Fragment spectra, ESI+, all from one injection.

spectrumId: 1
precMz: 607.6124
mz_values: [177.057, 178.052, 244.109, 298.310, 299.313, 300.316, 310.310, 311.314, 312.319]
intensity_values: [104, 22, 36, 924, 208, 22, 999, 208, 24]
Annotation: Ranked ion formulas (unconfirmed): C39H79N2O2+ (score 0.45, explains 54%). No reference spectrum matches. Retention time: 8.9 min.

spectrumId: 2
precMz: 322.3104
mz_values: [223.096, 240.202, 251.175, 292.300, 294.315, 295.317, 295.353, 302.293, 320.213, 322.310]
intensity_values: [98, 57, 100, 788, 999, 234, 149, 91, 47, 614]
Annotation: Tentative composition C21H40NO+. Retention time: 9.8 min.
Peak formulas, by exact mass: 292.300: C20H38N+ (loss of CH2O) | 294.315: C20H40N+ (loss of CO) | 322.310: C21H40NO+ (precursor)

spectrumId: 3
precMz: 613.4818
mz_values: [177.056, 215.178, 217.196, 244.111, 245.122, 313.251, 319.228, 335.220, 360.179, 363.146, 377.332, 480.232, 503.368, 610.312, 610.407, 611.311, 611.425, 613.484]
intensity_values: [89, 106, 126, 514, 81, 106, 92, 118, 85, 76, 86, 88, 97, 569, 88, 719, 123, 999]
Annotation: Tentative composition C39H65O5+. Retention time: 9.0 min.

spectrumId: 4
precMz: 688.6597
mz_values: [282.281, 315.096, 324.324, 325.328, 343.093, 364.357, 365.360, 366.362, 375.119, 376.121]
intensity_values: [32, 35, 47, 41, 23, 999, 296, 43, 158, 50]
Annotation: Ranked ion formulas (unconfirmed): C45H86NO3+ (score 0.10, explains 27%). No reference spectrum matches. Retention time: 9.3 min.

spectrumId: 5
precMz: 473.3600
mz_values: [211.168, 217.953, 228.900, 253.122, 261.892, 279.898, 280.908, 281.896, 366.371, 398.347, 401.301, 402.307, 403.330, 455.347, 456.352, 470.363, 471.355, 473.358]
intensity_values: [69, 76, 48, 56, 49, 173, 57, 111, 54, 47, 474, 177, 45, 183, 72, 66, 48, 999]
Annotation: Ranked ion formulas (unconfirmed): C25H49N2O6+ (score 0.25, explains 38%). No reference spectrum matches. Retention time: 9.7 min.

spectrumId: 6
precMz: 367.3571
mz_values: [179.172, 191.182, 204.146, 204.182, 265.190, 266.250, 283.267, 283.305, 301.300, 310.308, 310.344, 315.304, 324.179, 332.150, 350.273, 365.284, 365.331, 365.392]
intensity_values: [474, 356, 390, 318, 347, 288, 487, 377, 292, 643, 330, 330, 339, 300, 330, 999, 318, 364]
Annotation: Tentative composition C24H47O2+. Much of the strong signal is not assigned to this ion. Retention time: 9.0 min.

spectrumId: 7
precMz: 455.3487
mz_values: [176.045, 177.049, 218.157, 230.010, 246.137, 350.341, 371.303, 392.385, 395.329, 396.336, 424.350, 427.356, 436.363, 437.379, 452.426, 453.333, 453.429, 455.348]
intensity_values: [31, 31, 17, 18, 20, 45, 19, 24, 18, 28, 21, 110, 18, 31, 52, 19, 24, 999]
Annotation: Tentative composition C28H48NaO3+. Another ion of the same compound would help confirm this. Retention time: 9.8 min.

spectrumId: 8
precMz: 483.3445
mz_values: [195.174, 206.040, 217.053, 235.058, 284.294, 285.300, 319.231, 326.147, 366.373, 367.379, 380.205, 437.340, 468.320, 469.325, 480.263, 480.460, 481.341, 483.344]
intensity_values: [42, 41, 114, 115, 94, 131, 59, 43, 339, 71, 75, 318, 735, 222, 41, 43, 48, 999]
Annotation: Tentative composition C31H47O4+. This scan alone may not settle the call. Retention time: 9.7 min.

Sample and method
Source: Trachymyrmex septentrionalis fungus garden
Acquired on: maXis
Extract: dichloromethane/methanol
Material: fungus garden
Method: C18 reversed phase, ESI, maXis Q-TOF
Study: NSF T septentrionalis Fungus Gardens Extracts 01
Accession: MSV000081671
